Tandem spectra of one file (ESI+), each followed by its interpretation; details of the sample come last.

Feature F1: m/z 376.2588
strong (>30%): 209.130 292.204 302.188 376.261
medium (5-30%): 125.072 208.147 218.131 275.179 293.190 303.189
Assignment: [M+H]+ of C21H33N3O3, probably CC(C)(C)C(=O)Nc1cc(NC(=O)C(C)(C)C)cc(NC(=O)C(C)(C)C)c1. Class: Benzene and substituted derivatives. Retention 335 s.
Possible structures for C21H33N3O3 [M+H]+ (probability): CC(C)(C)C(=O)Nc1cc(NC(=O)C(C)(C)C)cc(NC(=O)C(C)(C)C)c1 0.70; other 0.30
Peaks: 125.072 C6H9N2O+; 208.147 C11H18N3O+ (C10H16O2 lost); 209.130 C11H17N2O2+ (C10H17NO lost); 218.131 C12H16N3O+ (C9H18O2 lost); 275.179 C16H23N2O2+ (C5H11NO lost); 292.204 C16H26N3O2+ (C5H8O lost); 293.190 C16H25N2O3+ (C5H9N lost); 302.188 C17H24N3O2+ (C4H10O lost); 376.261 C21H34N3O3+ (precursor)

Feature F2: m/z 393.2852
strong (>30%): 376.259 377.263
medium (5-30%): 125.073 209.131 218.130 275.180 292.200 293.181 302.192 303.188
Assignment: Ion formula C21H37N4O3+; adduct and structure open. Retention 335 s.

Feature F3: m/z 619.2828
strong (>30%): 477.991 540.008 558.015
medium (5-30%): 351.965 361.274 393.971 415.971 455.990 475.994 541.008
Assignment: Ion formula C27H49NaO12P+; adduct and structure open. Another ion of the same compound would help confirm this. Some main peaks are unassigned, so the spectrum may be mixed. Retention 364 s.

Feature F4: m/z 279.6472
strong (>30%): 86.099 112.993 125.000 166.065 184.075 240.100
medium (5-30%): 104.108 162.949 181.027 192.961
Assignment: No confident formula. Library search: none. Retention 371 s.

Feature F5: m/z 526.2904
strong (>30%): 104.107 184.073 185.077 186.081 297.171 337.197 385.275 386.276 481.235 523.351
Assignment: Ion formula C27H45NO7P+; adduct and structure open. A better scan would help confirm this. Retention 375 s.

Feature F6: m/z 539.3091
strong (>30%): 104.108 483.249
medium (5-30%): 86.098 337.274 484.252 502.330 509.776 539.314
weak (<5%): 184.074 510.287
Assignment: Low-mass fragments fit 104.108 C5H14NO+, 86.098 C5H12N+. Commonly read as 104.108 (choline), though other structures fit. No confident formula. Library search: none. Retention 375 s.

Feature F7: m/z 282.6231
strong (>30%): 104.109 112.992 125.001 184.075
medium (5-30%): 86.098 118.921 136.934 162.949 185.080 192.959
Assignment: No confident formula. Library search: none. Retention 375 s.

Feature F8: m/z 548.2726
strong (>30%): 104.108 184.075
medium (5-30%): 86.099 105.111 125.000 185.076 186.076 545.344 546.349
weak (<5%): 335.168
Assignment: Ion formula probably C27H44NNaO7P+. Class: Glycerophospholipids. A better scan would help confirm this. Retention 376 s.
Peaks: 86.099 C5H12N+; 104.108 C5H14NO+; 186.076 C6H13NNaO4+

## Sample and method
Sample origin: Homo sapiens
Instrument: maXis
Sample: material: blood serum; clinical group: inflammatory bowel disease
Project: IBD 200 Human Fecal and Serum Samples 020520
